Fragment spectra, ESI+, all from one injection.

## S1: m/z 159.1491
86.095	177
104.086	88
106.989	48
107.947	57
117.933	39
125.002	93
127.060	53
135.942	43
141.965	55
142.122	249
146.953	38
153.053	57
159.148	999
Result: Ion C8H19N2O+, likely [M+H]+ of C8H18N2O; structure open. It comes off at 33 s.

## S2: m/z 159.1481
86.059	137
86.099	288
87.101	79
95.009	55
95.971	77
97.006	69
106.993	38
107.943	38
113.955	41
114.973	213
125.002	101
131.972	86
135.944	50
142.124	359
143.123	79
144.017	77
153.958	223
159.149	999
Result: Composition C8H19N2O+; not identified further. A better scan would help confirm this. It comes off at 34 s.

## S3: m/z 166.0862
84.959	42
87.044	48	C4H7O2+
102.971	42
103.054	103	C8H7+
107.049	50	C7H7O+
120.081	999	C8H10N+
120.981	50
121.081	64
125.985	48
134.938	42
141.977	64
160.041	46
166.086	518	C9H12NO2+ precursor
Result: Ion C9H12NO2+, likely [M+H]+ of C9H11NO2; structure open. A better scan would help confirm this. (p = 0.82). It comes off at 48 s.
Ranked candidates for C9H11NO2 [M+H]+: 13% Phenylalanine, NC(Cc1ccccc1)C(=O)O; 87% other

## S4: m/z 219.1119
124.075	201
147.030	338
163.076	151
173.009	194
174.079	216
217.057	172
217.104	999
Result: Ion formula probably C12H15N2O2+. A better scan would help confirm this. It comes off at 97 s.

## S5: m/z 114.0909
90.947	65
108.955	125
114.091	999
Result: Composition C6H12NO+; not identified further. A better scan would help confirm this. It comes off at 122 s.

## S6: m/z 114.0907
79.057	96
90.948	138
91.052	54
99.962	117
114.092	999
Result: Composition C6H12NO+; not identified further. A better scan would help confirm this. It comes off at 123 s.

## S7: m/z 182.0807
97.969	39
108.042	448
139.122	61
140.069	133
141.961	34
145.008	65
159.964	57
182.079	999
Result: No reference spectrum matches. No formula scored well. Neutral losses: C2H2O to 140.069. It comes off at 128 s.

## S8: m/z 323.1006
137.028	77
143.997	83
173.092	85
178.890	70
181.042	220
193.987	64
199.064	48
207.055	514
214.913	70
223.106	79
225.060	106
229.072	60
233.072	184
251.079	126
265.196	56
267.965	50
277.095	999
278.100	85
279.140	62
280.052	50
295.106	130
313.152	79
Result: Ion formula probably C18H15N2O4+. A better scan would help confirm this. It comes off at 129 s.

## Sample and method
Species: Homo sapiens
Instrument: maXis
Study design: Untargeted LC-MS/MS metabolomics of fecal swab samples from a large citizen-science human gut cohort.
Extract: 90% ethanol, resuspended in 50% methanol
Material: feces
Title: AmericanGut3K dataset
